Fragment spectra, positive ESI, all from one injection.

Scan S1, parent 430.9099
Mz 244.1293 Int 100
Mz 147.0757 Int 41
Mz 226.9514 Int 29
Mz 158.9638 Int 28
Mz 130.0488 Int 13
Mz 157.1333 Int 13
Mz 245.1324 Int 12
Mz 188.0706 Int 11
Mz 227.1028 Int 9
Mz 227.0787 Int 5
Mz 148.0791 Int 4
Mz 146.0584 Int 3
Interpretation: Likely salt cluster ion: C6O6F9Na4+. A better scan would help confirm this. It comes off at 1.5 min.

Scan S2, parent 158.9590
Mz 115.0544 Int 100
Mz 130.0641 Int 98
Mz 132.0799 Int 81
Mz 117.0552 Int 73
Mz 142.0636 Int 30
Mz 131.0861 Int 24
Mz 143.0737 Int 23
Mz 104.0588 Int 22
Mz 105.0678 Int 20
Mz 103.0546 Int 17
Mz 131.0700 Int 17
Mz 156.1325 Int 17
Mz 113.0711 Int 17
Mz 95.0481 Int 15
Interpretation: No confident formula. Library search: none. It comes off at 1.6 min.

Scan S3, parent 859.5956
Mz 441.2975 Int 100
Mz 442.3008 Int 35
Mz 249.0609 Int 25 "C9H13O8+"
Mz 472.2160 Int 22
Mz 488.2092 Int 21
Mz 226.9526 Int 12
Mz 384.1116 Int 12
Mz 385.0362 Int 11
Mz 458.1983 Int 10
Mz 466.2297 Int 10
Mz 244.1277 Int 8
Mz 473.2221 Int 7
Mz 567.1487 Int 7
Mz 250.0647 Int 7
Interpretation: Best ion formula, uncertain: C52H84NaO8+. A better scan would help confirm this. It comes off at 1.6 min.
Possible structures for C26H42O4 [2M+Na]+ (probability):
Diisononyl phthalate, CC(C)CCCCCCOC(=O)c1ccccc1C(=O)OCCCCCCC(C)C, p=0.29
Dinonyl phthalate, CCCCCCCCCOC(=O)c1ccccc1C(=O)OCCCCCCCCC, p=0.05
bis(2-ethylheptyl) benzene-1,2-dicarboxylate, CCCCCC(CC)COC(=O)c1ccccc1C(=O)OCC(CC)CCCCC, p=0.04
bis(2,6-dimethylheptyl) benzene-1,2-dicarboxylate, CC(C)CCCC(C)COC(=O)c1ccccc1C(=O)OCC(C)CCCC(C)C, p=0.04
Di(2,6-dimethyl-4-heptyl) phthalate, CC(C)CC(CC(C)C)OC(=O)c1ccccc1C(=O)OC(CC(C)C)CC(C)C, p=0.03
not listed, p=0.55

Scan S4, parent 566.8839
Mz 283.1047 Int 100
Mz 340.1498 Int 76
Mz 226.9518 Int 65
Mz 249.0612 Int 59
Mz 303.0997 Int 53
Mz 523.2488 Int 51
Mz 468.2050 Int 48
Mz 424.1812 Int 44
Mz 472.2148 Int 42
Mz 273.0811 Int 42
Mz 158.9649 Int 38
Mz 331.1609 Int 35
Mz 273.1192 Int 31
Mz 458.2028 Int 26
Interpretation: Reads as inorganic or metal-containing ion. A better scan would help confirm this. It comes off at 1.6 min.

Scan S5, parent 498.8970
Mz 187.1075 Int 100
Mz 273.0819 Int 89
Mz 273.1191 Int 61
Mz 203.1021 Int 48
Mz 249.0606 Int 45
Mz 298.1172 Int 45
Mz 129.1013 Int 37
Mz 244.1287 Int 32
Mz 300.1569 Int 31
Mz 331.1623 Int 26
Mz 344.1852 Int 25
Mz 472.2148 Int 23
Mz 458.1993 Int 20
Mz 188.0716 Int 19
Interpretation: Reads as inorganic or metal-containing ion. A better scan would help confirm this. It comes off at 1.6 min.

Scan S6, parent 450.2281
Mz 450.2318 Int 100 "precursor"
Mz 322.1742 Int 32
Mz 405.2118 Int 22 "C18H30N4NaO5+ loss of CH3NO"
Mz 225.1208 Int 12
Mz 104.0516 Int 11
Mz 116.0699 Int 10 "C5H10NO2+"
Mz 433.2052 Int 9 "C19H30N4NaO6+ loss of NH3"
Mz 185.0924 Int 9
Mz 251.0995 Int 9
Mz 129.1020 Int 6
Mz 203.1027 Int 6
Mz 138.0522 Int 5 "C5H9NNaO2+"
Mz 323.1762 Int 5
Mz 266.1110 Int 5
Interpretation: Ion C19H33N5NaO6+, likely [M+Na]+ of C19H33N5O6; structure open. Another ion of the same compound would help confirm this. It comes off at 1.7 min.

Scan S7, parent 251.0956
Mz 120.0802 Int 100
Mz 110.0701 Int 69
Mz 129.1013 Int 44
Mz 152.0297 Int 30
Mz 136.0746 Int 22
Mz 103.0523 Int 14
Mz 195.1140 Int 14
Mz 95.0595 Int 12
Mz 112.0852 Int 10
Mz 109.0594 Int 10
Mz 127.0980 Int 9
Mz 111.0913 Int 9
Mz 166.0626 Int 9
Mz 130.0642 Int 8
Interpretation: Tentative formulas, best first: C11H15N4OS+ (78% of fragment height). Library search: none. It comes off at 1.7 min.

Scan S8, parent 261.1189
Mz 107.0481 Int 100 "C7H7O+"
Mz 136.0751 Int 68 "C8H10NO+"
Mz 98.0590 Int 25 "C5H8NO+"
Mz 154.0732 Int 21
Mz 155.0811 Int 15 "C7H11N2O2+"
Mz 119.0484 Int 12 "C8H7O+"
Mz 113.0696 Int 12 "C5H9N2O+"
Mz 108.0512 Int 7
Mz 110.0698 Int 6
Mz 137.0772 Int 6
Mz 129.1016 Int 6
Mz 120.0800 Int 5
Mz 96.0430 Int 5 "C5H6NO+"
Mz 147.0440 Int 4 "C9H7O2+"
Interpretation: [M+H]+ of C14H16N2O3; probably cyclo(tyrosyl-prolyl), O=C1NC(Cc2ccc(O)cc2)C(=O)N2CCCC12 or a near isomer. Likely class: Carboxylic acids and derivatives. It comes off at 1.7 min.
Possible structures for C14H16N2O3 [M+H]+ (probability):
cyclo(tyrosyl-prolyl), O=C1NC(Cc2ccc(O)cc2)C(=O)N2CCCC12, p=0.86
O=C1NC2CCCN(C2=O)C1Cc1ccc(O)cc1, p=0.04
not listed, p=0.10

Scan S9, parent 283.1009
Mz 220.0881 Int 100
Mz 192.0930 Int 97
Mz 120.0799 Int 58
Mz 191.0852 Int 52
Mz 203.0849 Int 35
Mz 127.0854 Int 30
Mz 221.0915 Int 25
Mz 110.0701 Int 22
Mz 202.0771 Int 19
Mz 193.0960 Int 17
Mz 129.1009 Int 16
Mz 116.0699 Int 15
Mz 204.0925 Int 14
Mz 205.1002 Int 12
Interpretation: Composition C14H16N2NaO3+; not identified further. Another ion of the same compound would help confirm this. It comes off at 1.8 min.

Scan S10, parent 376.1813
Mz 136.0752 Int 100 "C8H10NO+"
Mz 233.1285 Int 72
Mz 116.0698 Int 70 "C5H10NO2+"
Mz 102.0540 Int 21 "C4H8NO2+"
Mz 217.0820 Int 17 "C8H13N2O5+"
Mz 279.1338 Int 13 "C14H19N2O4+ loss of C5H7NO"
Mz 261.1238 Int 13 "C14H17N2O3+"
Mz 143.1171 Int 11 "C7H15N2O+"
Mz 129.1017 Int 10
Mz 171.1130 Int 9 "C8H15N2O2+"
Mz 137.0787 Int 9
Mz 234.1324 Int 9
Mz 235.1437 Int 7 "C13H19N2O2+"
Mz 132.1010 Int 6 "C6H14NO2+"
Interpretation: [M+H]+ of C19H25N3O5; a weak lead is Pro-Tyr-Pro, O=C(NC(Cc1ccc(O)cc1)C(=O)N1CCCC1C(=O)O)C1CCCN1 or something close to it. It comes off at 1.8 min.
Possible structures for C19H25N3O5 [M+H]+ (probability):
Pro-Tyr-Pro, O=C(NC(Cc1ccc(O)cc1)C(=O)N1CCCC1C(=O)O)C1CCCN1, p=0.60
Tyr-Pro-Pro, NC(Cc1ccc(O)cc1)C(=O)N1CCCC1C(=O)N1CCCC1C(=O)O, p=0.08
not listed, p=0.32

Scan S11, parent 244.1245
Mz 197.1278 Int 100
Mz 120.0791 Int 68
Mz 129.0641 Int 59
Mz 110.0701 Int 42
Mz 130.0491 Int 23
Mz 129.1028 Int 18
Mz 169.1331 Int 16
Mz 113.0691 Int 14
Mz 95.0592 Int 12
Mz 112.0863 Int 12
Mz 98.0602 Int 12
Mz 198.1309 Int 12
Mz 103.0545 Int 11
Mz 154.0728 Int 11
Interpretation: No confident formula. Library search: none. It comes off at 1.9 min.

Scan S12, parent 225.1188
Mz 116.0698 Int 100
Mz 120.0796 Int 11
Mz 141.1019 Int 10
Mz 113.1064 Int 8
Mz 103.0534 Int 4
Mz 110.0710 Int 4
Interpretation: Low-mass fragments fit 116.0698 C5H10NO2+, 113.1064 C6H13N2+. No confident formula. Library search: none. It comes off at 1.9 min.

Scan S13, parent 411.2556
Mz 244.1290 Int 100
Mz 147.0759 Int 43 "C5H11N2O3+"
Mz 213.1233 Int 21 "C10H17N2O3+"
Mz 143.1172 Int 16 "C7H15N2O+"
Mz 130.0492 Int 14 "C5H8NO3+"
Mz 245.1323 Int 9
Mz 227.1024 Int 8 "C10H15N2O4+"
Mz 116.0698 Int 4
Interpretation: Ion C20H35N4O5+, likely [M+H]+ of C20H34N4O5; structure open. It comes off at 2.0 min.
Possible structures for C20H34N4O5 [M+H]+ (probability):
CC(C)C(N)C(=O)NC(C(=O)N1CCCC1C(=O)N1CCCC1C(=O)O)C(C)C, p=0.16
not listed, p=0.84

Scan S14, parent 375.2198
Mz 136.0751 Int 100 "C8H10NO+"
Mz 129.1016 Int 55
Mz 116.0700 Int 43 "C5H10NO2+"
Mz 171.1131 Int 38 "C8H15N2O2+"
Mz 143.1176 Int 34 "C7H15N2O+"
Mz 157.0970 Int 25 "C7H13N2O2+"
Mz 235.1439 Int 22 "C13H19N2O2+"
Mz 102.0539 Int 12 "C4H8NO2+"
Mz 199.1802 Int 10 "C11H23N2O+"
Mz 205.1177 Int 10 "C8H17N2O4+"
Mz 119.0482 Int 8 "C8H7O+"
Mz 137.0790 Int 7
Mz 217.0816 Int 7 "C8H13N2O5+"
Mz 110.0700 Int 7 "C5H8N3+"
Interpretation: Best ion formula, uncertain: C16H31N4O6+. A better scan would help confirm this. It comes off at 2.0 min.

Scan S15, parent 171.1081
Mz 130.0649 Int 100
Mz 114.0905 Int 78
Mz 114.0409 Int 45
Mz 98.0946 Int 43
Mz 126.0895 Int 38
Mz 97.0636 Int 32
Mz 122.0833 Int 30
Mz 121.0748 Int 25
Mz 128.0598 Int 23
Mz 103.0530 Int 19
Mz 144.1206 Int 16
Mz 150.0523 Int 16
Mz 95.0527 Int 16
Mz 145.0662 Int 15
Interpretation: No confident formula. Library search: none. It comes off at 2.0 min.

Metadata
Species: Photorhabdus or Xenorhabdus
Mass spectrometer: impact
Preparation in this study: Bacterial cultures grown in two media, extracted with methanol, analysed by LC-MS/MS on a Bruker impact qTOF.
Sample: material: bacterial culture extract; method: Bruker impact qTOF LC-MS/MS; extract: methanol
Project: PhotoXeno Thai screen
